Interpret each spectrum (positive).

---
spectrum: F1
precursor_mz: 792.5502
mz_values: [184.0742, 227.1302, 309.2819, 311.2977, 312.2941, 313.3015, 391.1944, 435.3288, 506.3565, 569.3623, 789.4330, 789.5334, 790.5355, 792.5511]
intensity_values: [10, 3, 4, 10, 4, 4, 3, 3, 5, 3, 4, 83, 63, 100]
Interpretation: Tentative composition C45H79NO8P+. This scan alone may not settle the call. RT 479 s.

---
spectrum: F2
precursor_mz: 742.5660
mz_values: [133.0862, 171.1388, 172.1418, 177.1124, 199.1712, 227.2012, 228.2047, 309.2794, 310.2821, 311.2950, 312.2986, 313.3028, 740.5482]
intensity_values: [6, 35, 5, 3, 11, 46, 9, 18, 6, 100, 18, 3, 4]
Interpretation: [M+NH4]+ of C38H76O12; a weak lead is CCCCCCCCCCCCCCCCCC(=O)OCCOCCOCCOCCOCCOCCOCCOCCOCCOCCO or something close to it. (p = 0.50). RT 480 s.
Peak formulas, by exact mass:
  311.2950 C20H39O2+
  227.2012 C14H27O2+
  171.1388 C10H19O2+
  133.0862 C6H13O3+
Candidates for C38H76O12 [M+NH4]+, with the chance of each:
  CCCCCCCCCCCCCCCCCC(=O)OCCOCCOCCOCCOCCOCCOCCOCCOCCOCCO: 50%
  not listed: 50%

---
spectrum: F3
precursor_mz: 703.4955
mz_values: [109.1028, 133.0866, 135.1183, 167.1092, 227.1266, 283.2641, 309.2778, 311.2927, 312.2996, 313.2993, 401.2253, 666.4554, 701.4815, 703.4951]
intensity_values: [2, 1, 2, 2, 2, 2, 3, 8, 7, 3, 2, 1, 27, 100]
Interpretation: Tentative composition C36H72NaO11+. RT 482 s.

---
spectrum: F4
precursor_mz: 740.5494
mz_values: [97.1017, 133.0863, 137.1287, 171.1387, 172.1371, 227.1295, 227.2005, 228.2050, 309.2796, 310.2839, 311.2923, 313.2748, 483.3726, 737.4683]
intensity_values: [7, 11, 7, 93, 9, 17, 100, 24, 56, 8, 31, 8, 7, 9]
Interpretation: Tentative composition C38H78NO12+. (p = 0.54). RT 482 s.
Peak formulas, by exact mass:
  313.2748 C19H37O3+
  227.2005 C14H27O2+
  227.1295 C15H17NO+•
  171.1387 C10H19O2+
  133.0863 C6H13O3+
  97.1017 C7H13+
Candidates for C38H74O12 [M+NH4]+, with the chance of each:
  CCCCCCCCCCCC(=O)OCCOCCOCCOCCOCCOCCOCCOCCOCCOC(=O)CCCCCCC: 4%
  CCCCCCCCC=CCCCCCCCC(=O)OCCOCCOCCOCCOCCOCCOCCOCCOCCOCCO (in silico): 4%
  CCCCCCCCCCCC(=O)OCCOCCOCCOCCOCCOCCOCCOCCOCCOC(=O)C(CC)CCCC: 3%
  not listed: 89%

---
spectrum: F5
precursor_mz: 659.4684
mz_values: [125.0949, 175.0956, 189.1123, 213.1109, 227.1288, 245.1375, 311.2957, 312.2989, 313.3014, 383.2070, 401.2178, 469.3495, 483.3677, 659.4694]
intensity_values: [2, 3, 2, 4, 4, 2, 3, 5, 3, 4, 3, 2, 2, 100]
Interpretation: Tentative composition C34H68NaO10+. Another ion of the same compound would help confirm this. (p = 0.64). RT 483 s.
Peak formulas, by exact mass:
  483.3677 C26H52NaO6+
  469.3495 C25H50NaO6+
  311.2957 C20H39O2+
  227.1288 C12H19O4+
  189.1123 C9H17O4+
  175.0956 C8H15O4+

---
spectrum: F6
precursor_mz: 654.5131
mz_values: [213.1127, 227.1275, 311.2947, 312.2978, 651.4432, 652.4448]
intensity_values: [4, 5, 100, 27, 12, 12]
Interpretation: [M+NH4]+ of C34H68O10; a weak lead is CCCCCCCCCCCCCCCCCC(=O)OCCOCCOCCOCCOCCOCCOCCOCCO or something close to it. Class: Fatty Acyls. (p = 0.53). RT 483 s.
Peak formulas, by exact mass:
  311.2947 C20H39O2+
  227.1275 C12H19O4+
Candidates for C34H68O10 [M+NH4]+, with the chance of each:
  CCCCCCCCCCCCCCCCCC(=O)OCCOCCOCCOCCOCCOCCOCCOCCO: 53%
  CC(C)CCCCCCCCCCCCCCC(=O)OCCOCCOCCOCCOCCOCCOCCOCCO: 6%
  not listed: 41%

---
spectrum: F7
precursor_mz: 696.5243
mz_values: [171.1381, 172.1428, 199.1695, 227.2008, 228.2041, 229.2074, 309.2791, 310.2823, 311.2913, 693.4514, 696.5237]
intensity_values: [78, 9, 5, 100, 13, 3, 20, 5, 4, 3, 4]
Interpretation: [M+NH4]+ of C36H70O11; a weak lead is CCCCCCCCCCCC(=O)OCCOCCOCCOCCOCCOCCOCCOCCOC(=O)CCCCCCC or something close to it. Class: Fatty Acyls. (p = 0.57). RT 484 s.
Peak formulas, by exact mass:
  696.5237 C36H74NO11+ (precursor)
  227.2008 C14H27O2+
  199.1695 C12H23O2+
  171.1381 C10H19O2+
Candidates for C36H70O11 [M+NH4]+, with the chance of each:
  CCCCCCCCCCCC(=O)OCCOCCOCCOCCOCCOCCOCCOCCOC(=O)CCCCCCC: 57%
  CCCCCCCCCCCC(=O)OCCOCCOCCOCCOCCOCCOCCOCCOC(=O)C(CC)CCCC: 13%
  not listed: 30%

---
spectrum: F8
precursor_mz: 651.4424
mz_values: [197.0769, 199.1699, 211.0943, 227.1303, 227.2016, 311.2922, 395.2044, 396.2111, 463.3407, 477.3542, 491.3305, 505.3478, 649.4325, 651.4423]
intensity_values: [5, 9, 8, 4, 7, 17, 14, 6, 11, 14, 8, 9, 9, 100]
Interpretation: No confident match or formula. RT 484 s.

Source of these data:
Organism: Homo sapiens
MS platform: maXis
Sample: material: face skin swab; side: Right; time: lab visit; clinical group: transplant recipients, chronic illness; method: reverse phase C18, ESI positive, maXis Impact HD; treatment: immunosuppressant therapy after organ transplant; extract: methanol 100%
Data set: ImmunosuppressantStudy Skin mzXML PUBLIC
